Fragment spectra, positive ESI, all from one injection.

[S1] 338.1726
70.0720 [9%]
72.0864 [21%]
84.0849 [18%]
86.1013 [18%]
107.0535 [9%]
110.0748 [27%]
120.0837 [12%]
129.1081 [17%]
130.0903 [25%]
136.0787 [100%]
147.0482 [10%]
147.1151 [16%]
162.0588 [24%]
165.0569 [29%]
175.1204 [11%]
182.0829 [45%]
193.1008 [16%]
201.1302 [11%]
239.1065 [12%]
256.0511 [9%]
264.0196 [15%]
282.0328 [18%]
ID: Composition C16H24N3O5+; not identified further. This scan alone may not settle the call. Much of the strong signal is not assigned to this ion. Retention 156 s.

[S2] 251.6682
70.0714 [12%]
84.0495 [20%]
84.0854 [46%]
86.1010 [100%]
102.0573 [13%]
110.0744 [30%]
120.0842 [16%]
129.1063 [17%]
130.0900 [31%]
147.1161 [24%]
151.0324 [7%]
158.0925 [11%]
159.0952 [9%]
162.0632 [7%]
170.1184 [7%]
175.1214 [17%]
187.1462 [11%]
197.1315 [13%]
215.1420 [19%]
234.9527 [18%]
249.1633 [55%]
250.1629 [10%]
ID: Formula: undetermined. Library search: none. Retention 170 s.

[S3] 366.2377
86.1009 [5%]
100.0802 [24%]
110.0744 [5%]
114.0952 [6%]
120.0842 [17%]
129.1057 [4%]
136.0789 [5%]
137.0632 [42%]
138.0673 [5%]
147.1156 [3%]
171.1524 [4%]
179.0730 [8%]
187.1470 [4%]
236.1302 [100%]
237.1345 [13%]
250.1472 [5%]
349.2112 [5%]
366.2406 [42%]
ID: Likely formula C19H31N3O4 ([M+H]+, ion C19H32N3O4+). (p = 0.77). Retention 170 s.
Peaks:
- 171.1524: C9H19N2O+
- 179.0730: C10H11O3+
- 236.1302: C13H18NO3+
- 250.1472: C14H20NO3+
- 366.2406: C19H32N3O4+ precursor

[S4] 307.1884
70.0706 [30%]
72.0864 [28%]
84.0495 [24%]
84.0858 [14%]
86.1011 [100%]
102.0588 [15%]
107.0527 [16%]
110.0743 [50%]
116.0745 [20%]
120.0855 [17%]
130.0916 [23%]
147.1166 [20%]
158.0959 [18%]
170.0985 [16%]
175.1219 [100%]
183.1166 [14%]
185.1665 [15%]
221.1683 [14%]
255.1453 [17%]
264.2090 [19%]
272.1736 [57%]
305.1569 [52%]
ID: Formula: undetermined. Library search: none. Retention 172 s.

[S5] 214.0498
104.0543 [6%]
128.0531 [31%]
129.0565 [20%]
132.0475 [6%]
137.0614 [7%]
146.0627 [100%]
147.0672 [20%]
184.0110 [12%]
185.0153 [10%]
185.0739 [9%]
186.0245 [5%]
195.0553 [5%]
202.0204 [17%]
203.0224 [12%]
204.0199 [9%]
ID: Composition C7H13NNaO3S+; not identified further. This ion alone may not settle the call. Retention 184 s.

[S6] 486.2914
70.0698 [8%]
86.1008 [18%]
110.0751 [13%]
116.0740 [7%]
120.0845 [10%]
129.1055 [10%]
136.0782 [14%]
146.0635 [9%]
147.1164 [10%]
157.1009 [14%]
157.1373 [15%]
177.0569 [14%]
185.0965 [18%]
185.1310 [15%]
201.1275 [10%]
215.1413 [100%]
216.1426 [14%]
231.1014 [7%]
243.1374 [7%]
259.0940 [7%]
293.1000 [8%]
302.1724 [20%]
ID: Likely formula C22H39N5O7 ([M+H]+, ion C22H40N5O7+). Likely class: Polypeptides. (p = 0.85). Retention 188 s.
Peaks:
- 136.0782: C8H10NO+
- 177.0569: C10H9O3+
- 185.1310: C9H17N2O2+
- 215.1413: C10H19N2O3+
- 231.1014: C9H15N2O5+
- 243.1374: C11H19N2O4+
- 259.0940: C10H15N2O6+

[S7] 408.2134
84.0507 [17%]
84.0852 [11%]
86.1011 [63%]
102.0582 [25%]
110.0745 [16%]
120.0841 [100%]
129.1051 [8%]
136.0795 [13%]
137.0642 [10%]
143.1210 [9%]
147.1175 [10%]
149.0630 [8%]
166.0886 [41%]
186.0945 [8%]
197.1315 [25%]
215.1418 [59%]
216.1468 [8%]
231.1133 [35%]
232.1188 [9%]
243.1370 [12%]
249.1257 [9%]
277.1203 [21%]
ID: Composition C20H30N3O6+; not identified further. Much of the strong signal is not assigned to this ion. Retention 215 s.

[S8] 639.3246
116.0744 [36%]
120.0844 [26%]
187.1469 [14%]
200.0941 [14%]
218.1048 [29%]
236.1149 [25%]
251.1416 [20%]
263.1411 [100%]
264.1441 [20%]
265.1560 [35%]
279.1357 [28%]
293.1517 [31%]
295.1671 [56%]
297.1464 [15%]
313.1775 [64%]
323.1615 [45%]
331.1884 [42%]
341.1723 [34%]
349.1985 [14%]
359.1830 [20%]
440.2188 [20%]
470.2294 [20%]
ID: Tentative composition C30H47N4O11+. (p = 0.64). Retention 215 s.
Candidates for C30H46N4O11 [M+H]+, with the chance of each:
- CC(C)CC(NC(=O)C(NCC(=O)C(O)C(O)C(O)CO)C(C)O)C(=O)NC(Cc1ccccc1)C(=O)N1CCCC1C(=O)O (in silico) (0.14)
- not listed (0.86)
Peaks:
- 187.1469: C9H19N2O2+
- 200.0941: C9H14NO4+
- 218.1048: C9H16NO5+
- 236.1149: C9H18NO6+
- 251.1416: C13H19N2O3+
- 263.1411: C14H19N2O3+
- 265.1560: C14H21N2O3+
- 279.1357: C14H19N2O4+
- 293.1517: C15H21N2O4+
- 295.1671: C15H23N2O4+
- 297.1464: C14H21N2O5+
- 440.2188: C18H34NO11+

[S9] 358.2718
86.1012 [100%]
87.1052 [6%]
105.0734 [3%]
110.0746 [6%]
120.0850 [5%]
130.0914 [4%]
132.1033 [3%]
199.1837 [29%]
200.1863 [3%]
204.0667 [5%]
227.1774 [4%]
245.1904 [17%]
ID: Tentative composition C18H36N3O4+. Much of the strong signal is not assigned to this ion. Retention 225 s.

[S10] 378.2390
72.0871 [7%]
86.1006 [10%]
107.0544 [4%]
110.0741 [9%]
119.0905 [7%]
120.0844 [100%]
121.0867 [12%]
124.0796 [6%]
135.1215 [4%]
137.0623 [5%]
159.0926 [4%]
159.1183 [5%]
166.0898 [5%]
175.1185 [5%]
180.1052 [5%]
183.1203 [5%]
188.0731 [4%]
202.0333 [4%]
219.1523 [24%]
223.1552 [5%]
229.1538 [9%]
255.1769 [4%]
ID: Tentative composition C20H32N3O4+. This scan alone may not settle the call. Much of the strong signal is not assigned to this ion. Retention 231 s.

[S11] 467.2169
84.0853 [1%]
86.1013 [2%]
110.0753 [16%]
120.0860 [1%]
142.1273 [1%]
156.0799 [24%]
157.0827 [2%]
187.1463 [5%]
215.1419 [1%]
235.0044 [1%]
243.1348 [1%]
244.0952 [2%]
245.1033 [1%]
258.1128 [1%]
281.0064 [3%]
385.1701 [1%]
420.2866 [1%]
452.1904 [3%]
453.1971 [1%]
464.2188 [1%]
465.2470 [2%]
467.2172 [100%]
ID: Tentative composition C24H32N2NaO6+. This ion alone may not settle the call. (p = 0.69). Retention 240 s.
Peaks:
- 156.0799: C9H11NNa+
- 244.0952: C12H15NNaO3+
- 385.1701: C22H25O6+ (loss of C2H7N2Na)
- 467.2172: C24H32N2NaO6+ precursor

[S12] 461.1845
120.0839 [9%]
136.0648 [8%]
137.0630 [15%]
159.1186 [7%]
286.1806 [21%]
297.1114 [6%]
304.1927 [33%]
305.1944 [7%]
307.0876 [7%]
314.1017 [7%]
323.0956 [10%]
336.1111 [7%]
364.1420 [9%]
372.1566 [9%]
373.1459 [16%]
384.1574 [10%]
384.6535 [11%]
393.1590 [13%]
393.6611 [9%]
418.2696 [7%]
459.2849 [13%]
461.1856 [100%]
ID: Formula: undetermined. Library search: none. Retention 271 s.

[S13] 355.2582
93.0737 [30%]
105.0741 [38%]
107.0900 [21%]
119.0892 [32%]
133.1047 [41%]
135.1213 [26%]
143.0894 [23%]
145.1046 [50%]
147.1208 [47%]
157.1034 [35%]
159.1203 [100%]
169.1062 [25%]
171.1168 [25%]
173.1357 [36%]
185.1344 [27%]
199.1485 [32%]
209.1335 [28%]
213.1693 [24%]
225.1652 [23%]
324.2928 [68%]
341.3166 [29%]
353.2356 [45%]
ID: Formula: undetermined. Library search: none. Retention 307 s.

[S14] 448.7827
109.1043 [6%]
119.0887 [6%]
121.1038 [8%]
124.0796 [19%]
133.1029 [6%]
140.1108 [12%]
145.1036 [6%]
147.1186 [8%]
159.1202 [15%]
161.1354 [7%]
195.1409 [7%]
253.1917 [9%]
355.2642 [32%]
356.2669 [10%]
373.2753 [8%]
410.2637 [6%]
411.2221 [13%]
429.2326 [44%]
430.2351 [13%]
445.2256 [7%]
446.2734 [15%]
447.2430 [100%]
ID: Formula: undetermined. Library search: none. Retention 311 s.

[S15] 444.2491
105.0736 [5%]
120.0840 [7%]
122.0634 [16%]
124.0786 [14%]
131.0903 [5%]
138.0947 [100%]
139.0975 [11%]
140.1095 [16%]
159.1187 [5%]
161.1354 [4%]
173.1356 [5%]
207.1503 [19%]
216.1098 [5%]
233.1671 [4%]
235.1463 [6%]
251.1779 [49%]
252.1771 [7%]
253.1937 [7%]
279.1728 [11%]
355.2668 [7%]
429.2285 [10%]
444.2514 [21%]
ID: Tentative composition C24H39KNO4+. This ion alone may not settle the call. Much of the strong signal is not assigned to this ion. Retention 313 s.

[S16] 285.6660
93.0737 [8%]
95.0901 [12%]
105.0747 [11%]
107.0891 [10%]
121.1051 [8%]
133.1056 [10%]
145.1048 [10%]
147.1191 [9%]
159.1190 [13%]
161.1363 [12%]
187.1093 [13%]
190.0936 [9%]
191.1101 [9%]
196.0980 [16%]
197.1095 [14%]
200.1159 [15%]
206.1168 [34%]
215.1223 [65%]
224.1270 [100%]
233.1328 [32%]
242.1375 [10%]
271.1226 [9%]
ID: Formula: undetermined. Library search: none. Retention 314 s.

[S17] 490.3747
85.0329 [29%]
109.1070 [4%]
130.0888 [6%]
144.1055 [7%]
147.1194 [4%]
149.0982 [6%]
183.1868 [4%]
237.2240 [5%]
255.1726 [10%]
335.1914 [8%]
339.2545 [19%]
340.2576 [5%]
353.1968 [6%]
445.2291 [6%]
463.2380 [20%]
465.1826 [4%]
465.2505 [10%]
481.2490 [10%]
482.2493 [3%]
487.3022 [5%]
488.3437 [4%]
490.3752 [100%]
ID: Formula: undetermined. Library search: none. Retention 321 s.

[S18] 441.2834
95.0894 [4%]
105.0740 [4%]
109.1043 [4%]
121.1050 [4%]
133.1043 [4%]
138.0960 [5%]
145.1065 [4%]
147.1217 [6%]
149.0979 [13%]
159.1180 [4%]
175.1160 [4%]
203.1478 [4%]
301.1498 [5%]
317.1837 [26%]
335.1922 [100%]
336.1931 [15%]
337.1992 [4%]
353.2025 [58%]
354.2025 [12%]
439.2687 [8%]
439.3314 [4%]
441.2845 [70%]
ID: Tentative composition C24H41O7+. This ion alone may not settle the call. Retention 327 s.

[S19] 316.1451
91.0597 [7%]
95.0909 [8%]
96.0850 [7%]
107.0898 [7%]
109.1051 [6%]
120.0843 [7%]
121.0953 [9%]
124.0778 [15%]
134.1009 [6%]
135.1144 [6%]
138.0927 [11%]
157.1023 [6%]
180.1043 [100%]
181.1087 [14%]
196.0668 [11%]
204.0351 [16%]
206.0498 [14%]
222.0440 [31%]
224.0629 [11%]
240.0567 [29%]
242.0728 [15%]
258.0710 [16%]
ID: Likely calcium adduct ion: CaC13H26NO5+. (p = 0.51). Retention 334 s.

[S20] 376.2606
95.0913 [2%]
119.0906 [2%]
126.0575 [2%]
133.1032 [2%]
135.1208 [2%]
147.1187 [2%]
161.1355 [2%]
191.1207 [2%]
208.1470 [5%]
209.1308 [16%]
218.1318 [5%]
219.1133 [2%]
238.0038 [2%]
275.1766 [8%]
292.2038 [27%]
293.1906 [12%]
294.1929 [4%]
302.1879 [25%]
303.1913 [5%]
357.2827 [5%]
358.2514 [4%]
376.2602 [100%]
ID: Tentatively CC(C)(C)C(=O)Nc1cc(NC(=O)C(C)(C)C)cc(NC(=O)C(C)(C)C)c1 (C21H33N3O3, [M+H]+). Likely class: Benzene and substituted derivatives. (p = 0.68). Retention 344 s.
Candidates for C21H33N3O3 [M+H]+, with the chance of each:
- CC(C)(C)C(=O)Nc1cc(NC(=O)C(C)(C)C)cc(NC(=O)C(C)(C)C)c1 (0.68)
- not listed (0.32)
Peaks:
- 126.0575: C6H8NO2+
- 133.1032: C10H13+
- 147.1187: C11H15+
- 161.1355: C12H17+
- 191.1207: C11H15N2O+
- 208.1470: C11H18N3O+
- 209.1308: C11H17N2O2+
- 218.1318: C12H16N3O+
- 219.1133: C12H15N2O2+
- 275.1766: C16H23N2O2+
- 292.2038: C16H26N3O2+ (loss of C5H8O)
- 302.1879: C17H24N3O2+ (loss of C4H10O)
- 358.2514: C21H32N3O2+ (loss of H2O)
- 376.2602: C21H34N3O3+ precursor

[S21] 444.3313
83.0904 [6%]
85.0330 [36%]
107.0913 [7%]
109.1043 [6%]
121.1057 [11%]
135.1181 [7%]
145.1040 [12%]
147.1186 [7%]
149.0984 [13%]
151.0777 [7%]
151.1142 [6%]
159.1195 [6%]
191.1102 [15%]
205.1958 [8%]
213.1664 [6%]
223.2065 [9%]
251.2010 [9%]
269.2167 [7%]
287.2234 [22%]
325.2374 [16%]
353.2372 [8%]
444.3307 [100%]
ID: Formula: undetermined. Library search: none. Retention 359 s.

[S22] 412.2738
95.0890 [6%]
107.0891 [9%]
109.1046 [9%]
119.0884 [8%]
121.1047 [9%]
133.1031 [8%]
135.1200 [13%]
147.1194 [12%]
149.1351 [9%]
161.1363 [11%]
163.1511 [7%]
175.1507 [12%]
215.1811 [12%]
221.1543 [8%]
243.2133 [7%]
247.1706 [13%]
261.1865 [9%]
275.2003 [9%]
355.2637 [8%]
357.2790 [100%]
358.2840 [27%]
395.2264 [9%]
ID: Formula: undetermined. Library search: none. Retention 370 s.

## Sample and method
Species: Mus musculus
MS platform: impact
Method: LC-MS C18 positive ESI, maXis Impact
Material: feces
Latitude and longitude as deposited: 32.84 N, 117.26 W
Treatment: uninfected control
Time: day 49 post-infection
Extract: 50% methanol
Infection phase: post
Health: healthy
Tags: Chagas, fecal, Trypanosoma cruzi
MassIVE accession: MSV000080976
